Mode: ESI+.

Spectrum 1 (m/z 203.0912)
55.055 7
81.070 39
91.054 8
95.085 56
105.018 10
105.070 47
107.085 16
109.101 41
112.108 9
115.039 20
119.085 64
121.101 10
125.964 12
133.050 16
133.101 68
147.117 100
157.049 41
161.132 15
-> Fragments with one fitting formula: 55.055 C4H7+. No formula scored well. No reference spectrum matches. It comes off at 631 s.

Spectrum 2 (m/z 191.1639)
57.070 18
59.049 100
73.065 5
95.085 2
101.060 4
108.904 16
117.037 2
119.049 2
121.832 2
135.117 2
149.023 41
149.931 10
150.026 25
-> Fragments with one fitting formula: 59.049 C3H7O+, 57.070 C4H9+. No formula scored well. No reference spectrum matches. It comes off at 646 s.

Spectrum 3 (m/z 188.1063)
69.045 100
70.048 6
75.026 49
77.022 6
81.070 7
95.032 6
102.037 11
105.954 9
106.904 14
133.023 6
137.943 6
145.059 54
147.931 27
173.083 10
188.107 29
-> No formula scored well. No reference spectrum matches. It comes off at 667 s.

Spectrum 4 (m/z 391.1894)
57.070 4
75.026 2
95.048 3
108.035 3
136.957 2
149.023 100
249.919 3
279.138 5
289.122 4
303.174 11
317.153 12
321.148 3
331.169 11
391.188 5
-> No formula scored well. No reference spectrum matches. It comes off at 636 s.

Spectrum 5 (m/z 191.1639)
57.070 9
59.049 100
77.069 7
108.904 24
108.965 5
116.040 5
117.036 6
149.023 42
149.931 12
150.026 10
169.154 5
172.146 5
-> Fragments with one fitting formula: 59.049 C3H7O+, 57.070 C4H9+. No formula scored well. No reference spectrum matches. It comes off at 786 s.

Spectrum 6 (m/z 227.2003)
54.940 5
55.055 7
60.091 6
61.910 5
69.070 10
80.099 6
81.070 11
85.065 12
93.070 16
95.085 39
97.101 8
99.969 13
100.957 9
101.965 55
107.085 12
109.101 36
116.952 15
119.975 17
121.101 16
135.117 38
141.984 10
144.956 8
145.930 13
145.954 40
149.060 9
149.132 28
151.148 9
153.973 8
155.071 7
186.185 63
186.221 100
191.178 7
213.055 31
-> Fragments with one fitting formula: 97.101 C7H13+, 69.070 C5H9+, 55.055 C4H7+. No formula scored well. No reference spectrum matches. It comes off at 637 s.

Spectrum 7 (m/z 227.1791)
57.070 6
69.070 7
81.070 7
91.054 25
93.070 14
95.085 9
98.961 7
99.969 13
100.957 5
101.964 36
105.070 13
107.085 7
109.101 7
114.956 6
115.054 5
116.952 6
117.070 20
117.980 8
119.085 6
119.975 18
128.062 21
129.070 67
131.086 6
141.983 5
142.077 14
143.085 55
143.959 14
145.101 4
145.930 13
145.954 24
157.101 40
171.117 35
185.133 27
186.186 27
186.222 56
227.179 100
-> Fragments with one fitting formula: 69.070 C5H9+, 57.070 C4H9+. No formula scored well. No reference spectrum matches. It comes off at 644 s.

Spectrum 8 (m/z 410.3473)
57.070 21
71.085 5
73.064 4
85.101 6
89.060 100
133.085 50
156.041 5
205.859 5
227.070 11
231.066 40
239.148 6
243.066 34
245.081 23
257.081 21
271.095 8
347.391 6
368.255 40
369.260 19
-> Fragments with one fitting formula: 89.060 C4H9O2+, 85.101 C6H13+, 71.085 C5H11+, 57.070 C4H9+. Commonly read as 89.060 (polyethylene glycol unit), though other structures fit. No formula scored well. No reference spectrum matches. It comes off at 669 s.

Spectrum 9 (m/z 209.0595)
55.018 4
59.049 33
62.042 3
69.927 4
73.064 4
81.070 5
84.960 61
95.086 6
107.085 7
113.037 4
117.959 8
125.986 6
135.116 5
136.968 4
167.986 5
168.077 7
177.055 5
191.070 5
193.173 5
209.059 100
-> Fragments with one fitting formula: 59.049 C3H7O+, 55.018 C3H3O+. No formula scored well. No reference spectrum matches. It comes off at 630 s.

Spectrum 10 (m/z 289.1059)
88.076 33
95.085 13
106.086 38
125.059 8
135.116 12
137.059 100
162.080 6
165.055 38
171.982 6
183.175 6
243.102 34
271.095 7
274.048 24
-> Fragments with one fitting formula: 106.086 C4H12NO2+, 88.076 C4H10NO+. No formula scored well. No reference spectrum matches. It comes off at 632 s.

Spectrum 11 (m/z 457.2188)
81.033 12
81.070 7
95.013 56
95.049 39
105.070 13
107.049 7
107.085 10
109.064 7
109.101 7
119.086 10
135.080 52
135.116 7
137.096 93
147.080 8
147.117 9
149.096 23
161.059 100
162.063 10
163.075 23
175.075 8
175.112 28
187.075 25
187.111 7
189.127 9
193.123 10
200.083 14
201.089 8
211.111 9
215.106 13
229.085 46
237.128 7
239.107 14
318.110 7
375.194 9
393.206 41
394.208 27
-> No formula scored well. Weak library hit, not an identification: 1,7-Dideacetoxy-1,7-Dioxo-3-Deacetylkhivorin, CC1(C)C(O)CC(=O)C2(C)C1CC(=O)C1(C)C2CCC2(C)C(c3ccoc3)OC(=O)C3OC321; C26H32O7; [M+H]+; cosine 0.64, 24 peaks. It comes off at 636 s.

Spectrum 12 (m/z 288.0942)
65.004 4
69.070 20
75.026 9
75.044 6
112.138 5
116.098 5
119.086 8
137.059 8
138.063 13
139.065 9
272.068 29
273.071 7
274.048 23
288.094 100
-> Fragments with one fitting formula: 75.044 C3H7O2+, 69.070 C5H9+. No formula scored well. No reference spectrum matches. It comes off at 651 s.

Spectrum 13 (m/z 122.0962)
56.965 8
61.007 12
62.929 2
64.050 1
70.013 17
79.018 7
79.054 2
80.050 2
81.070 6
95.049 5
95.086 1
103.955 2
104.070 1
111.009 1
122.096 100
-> Fragments with one fitting formula: 95.086 C7H11+. No formula scored well. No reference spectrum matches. It comes off at 649 s.

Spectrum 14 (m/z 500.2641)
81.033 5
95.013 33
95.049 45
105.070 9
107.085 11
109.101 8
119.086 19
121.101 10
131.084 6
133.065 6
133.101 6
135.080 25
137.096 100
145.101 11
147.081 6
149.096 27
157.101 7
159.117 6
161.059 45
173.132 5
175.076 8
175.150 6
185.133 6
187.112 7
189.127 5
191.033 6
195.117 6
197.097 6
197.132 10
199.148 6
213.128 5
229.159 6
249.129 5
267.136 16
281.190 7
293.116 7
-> No formula scored well. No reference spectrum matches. It comes off at 647 s.

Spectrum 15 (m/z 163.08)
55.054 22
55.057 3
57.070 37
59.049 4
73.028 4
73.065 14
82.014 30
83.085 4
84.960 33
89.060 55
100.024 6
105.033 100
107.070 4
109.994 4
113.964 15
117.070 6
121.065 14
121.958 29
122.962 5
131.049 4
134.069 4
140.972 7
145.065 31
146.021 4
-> Fragments with one fitting formula: 89.060 C4H9O2+, 57.070 C4H9+, 55.054 C4H7+. Commonly read as 89.060 (polyethylene glycol unit), though other structures fit. No formula scored well. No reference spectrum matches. It comes off at 900 s.

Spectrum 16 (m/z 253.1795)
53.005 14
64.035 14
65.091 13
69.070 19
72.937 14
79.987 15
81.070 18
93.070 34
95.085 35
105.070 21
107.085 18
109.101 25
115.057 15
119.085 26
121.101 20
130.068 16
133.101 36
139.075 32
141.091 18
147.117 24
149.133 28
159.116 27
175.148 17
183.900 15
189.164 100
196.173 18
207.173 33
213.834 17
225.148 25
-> Fragments with one fitting formula: 149.133 C11H17+, 69.070 C5H9+. No formula scored well. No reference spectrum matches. It comes off at 631 s.

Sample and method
The study covers: Bacteria, Fungi
MS platform: Q Exactive Plus
Preparation in this study: Wood shavings (20 mg) extracted in 50/50 methanol/water overnight; swabs extracted in ethanol; dried and reconstituted in 5% acetonitrile/water with 0.1% formic acid; reverse phase LC-MS/MS on Q Exactive Plus.
Sample: method: reverse phase LC-MS/MS, Q Exactive Plus; material: surface swab extract (ethanol) of wetted wood coupon; extract: ethanol swab extract
Study: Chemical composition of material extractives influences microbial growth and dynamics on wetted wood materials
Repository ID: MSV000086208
